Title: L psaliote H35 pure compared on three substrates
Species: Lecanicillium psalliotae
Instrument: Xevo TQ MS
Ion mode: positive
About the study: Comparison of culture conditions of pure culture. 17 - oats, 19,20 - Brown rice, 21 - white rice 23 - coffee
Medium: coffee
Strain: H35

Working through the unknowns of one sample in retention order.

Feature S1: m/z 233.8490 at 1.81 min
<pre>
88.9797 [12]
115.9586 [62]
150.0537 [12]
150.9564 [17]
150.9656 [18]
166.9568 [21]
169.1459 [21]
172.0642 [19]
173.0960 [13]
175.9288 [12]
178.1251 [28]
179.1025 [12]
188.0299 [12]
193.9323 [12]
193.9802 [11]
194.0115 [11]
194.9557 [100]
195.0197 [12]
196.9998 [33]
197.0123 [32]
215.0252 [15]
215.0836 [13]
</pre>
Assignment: Best ion formula, uncertain: C4BrCl2NNa+. Much of the strong signal is not assigned to this ion.

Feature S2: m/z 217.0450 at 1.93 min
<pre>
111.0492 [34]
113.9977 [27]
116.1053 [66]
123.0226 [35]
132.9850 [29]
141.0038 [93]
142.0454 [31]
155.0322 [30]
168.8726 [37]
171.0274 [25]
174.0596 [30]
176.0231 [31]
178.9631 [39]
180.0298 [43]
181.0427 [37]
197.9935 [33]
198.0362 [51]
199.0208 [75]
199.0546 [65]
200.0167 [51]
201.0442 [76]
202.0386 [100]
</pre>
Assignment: Unassigned.

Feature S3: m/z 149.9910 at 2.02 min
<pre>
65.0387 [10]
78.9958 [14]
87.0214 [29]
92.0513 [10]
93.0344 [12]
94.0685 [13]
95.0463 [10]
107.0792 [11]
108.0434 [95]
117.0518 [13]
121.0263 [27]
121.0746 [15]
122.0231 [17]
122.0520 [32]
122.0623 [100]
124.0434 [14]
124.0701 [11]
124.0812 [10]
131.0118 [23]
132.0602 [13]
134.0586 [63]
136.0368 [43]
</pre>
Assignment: Not annotated.

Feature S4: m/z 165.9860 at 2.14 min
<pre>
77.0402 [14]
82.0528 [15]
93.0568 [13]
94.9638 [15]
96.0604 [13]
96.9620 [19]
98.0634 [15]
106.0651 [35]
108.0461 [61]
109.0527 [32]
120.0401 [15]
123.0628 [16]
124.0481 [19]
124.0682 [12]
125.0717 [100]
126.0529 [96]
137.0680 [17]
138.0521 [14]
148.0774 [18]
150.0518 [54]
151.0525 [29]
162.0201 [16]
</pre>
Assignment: Unknown.

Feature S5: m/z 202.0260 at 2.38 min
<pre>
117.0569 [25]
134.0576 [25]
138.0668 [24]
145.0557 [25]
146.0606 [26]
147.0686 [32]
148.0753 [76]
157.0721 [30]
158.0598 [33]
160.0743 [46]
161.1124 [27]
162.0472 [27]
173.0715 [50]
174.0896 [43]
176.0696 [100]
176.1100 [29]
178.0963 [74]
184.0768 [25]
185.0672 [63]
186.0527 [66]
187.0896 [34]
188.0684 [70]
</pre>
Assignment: Unknown.

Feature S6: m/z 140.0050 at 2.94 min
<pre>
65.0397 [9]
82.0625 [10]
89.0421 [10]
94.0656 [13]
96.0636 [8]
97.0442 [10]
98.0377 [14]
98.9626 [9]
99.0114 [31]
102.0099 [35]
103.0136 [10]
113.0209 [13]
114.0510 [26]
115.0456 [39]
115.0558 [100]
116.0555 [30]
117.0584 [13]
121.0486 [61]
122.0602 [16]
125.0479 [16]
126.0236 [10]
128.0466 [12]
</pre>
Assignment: No confident match or formula.

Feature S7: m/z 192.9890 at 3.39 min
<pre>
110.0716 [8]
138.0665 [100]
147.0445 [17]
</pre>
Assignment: Best ion formula, uncertain: C8H5N2S2+.

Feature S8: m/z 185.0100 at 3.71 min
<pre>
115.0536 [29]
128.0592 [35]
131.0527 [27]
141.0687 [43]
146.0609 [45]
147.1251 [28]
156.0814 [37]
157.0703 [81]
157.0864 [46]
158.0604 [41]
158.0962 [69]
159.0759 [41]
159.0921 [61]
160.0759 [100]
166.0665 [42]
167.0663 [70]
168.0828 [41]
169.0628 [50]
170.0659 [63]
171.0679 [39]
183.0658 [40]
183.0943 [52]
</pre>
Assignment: No annotation.

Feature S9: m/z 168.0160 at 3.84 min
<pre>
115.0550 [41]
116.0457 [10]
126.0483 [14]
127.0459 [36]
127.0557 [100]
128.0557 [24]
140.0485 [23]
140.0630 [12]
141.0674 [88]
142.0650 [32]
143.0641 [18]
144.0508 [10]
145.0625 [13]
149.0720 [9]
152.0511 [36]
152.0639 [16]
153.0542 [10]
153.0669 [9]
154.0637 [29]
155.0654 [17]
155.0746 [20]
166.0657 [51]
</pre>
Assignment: Not annotated.

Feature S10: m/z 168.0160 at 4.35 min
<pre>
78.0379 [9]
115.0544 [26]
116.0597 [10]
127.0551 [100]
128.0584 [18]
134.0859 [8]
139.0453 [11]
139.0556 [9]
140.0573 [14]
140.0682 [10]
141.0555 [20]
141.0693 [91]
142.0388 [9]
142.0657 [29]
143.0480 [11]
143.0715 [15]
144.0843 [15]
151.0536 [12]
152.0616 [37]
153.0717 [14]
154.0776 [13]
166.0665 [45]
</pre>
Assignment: No confident match or formula.

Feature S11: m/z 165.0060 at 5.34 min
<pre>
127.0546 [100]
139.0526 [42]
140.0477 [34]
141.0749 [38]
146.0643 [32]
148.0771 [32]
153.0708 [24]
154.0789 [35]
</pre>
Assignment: Unassigned.

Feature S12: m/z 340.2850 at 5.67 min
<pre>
102.0915 [11] <C5H12NO+>
283.2631 [100] <C18H35O2+ (loss of C2H3NO)>
284.2664 [20]
</pre>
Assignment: Best ion formula, uncertain: C20H38NO3+. This scan alone may not settle the call. Confidence 0.89.

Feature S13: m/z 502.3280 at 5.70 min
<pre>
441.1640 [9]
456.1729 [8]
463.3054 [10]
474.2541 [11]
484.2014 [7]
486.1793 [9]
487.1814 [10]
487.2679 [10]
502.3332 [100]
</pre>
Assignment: Best ion formula, uncertain: C26H49NO6P+. This scan alone may not settle the call.

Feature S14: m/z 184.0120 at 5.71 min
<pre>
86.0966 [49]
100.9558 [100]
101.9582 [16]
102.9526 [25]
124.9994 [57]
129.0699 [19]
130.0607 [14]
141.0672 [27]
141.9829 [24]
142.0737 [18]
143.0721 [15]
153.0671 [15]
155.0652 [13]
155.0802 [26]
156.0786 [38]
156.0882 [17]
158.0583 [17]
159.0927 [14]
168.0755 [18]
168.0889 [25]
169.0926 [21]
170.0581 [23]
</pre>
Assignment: Reads as inorganic or metal-containing ion. This scan alone may not settle the call. Confidence 0.72.

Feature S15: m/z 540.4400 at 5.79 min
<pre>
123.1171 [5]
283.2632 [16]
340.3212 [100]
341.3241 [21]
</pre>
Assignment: Candidate ion formulas, none certain: C35H58NO3+ 0.15. By mass alone: 123.1171 C9H15+.

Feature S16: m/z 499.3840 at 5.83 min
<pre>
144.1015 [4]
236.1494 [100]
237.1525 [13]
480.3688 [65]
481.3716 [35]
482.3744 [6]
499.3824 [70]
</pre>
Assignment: Best ion formula, uncertain: C28H52NO6+. The selected precursor is its M+1 isotope peak. Confidence 0.79.

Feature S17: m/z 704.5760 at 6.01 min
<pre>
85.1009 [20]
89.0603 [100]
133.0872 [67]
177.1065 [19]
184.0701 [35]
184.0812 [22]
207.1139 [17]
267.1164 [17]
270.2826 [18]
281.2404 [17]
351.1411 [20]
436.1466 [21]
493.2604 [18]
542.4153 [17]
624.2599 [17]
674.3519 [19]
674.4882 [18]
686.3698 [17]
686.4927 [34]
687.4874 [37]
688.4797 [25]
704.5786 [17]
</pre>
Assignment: By mass alone: 89.0603 C4H9O2+, 85.1009 C6H13+.

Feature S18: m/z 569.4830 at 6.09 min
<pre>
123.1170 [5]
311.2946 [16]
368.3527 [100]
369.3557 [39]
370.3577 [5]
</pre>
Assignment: Candidate ion formulas, none certain: C32H65N4O2S+ 0.08.

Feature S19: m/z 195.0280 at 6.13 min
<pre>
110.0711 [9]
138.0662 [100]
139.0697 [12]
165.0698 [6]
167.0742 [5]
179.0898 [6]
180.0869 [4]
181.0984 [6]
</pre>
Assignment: Unassigned.

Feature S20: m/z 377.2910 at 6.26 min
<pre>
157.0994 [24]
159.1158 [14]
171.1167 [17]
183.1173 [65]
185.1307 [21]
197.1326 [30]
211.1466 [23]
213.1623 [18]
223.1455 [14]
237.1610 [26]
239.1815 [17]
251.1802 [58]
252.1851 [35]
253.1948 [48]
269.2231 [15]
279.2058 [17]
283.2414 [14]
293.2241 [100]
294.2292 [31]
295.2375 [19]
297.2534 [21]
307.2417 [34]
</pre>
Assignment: By mass alone: 171.1167 C13H15+.

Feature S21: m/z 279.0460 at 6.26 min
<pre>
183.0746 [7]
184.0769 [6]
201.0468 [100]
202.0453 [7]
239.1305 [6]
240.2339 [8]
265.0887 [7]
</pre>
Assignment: Candidate ion formulas, none certain: C14H13Cl2N2+ 0.27.

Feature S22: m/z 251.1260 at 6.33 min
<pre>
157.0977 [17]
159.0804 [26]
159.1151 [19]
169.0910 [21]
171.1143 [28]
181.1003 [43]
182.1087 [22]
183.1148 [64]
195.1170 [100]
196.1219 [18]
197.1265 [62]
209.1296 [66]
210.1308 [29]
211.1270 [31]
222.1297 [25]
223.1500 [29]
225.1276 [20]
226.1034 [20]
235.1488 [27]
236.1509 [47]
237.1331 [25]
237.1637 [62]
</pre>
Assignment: By mass alone: 157.0977 C7H13N2O2+.
